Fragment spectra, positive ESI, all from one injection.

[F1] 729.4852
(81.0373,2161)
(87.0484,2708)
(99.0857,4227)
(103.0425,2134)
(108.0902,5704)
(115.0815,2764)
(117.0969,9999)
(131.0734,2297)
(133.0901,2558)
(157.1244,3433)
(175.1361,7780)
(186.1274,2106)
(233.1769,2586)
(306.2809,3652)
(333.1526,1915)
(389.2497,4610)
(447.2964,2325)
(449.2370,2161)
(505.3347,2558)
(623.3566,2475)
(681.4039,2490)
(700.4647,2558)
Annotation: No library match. No formula scored well. Small ions: 157.1244 C9H17O2+. Retention time: 493 s.

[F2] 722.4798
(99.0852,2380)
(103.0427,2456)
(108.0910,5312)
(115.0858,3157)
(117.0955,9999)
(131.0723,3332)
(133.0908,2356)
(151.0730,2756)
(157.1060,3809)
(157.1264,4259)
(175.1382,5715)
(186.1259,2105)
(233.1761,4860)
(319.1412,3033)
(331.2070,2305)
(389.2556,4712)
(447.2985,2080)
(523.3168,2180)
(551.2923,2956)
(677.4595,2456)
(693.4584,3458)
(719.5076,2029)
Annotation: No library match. No formula scored well. Mass differences fit CH3NO to 677.4595. Small ions: 115.0858 C5H11N2O+. Retention time: 479 s.

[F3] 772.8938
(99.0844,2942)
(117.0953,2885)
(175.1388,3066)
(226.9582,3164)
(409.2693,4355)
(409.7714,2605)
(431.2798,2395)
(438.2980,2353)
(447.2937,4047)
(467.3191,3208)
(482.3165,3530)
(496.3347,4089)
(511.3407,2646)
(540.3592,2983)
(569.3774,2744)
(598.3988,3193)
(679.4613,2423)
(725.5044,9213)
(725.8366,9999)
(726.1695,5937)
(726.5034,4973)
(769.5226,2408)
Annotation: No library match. No formula scored well. Retention time: 718 s.

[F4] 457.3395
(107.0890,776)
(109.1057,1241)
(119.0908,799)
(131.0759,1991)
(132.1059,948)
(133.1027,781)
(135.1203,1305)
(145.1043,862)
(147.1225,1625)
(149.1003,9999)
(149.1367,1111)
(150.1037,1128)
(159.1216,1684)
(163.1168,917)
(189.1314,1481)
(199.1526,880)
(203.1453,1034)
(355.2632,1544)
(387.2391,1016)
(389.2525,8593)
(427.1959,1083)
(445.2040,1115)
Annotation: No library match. No formula scored well. Small ions: 133.1027 C10H13+. Retention time: 302 s.

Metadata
Sample origin: Mus musculus
Mass spectrometer: impact
Health: Chagas disease (infected)
Time: day 49 post-infection
Method: LC-MS C18 positive ESI, maXis Impact
Extract: 50% methanol
Material: feces
Infection phase: post
Latitude and longitude as deposited: 32.84 N, 117.26 W
Treatment: Trypanosoma cruzi infection (CL+Luc)
MassIVE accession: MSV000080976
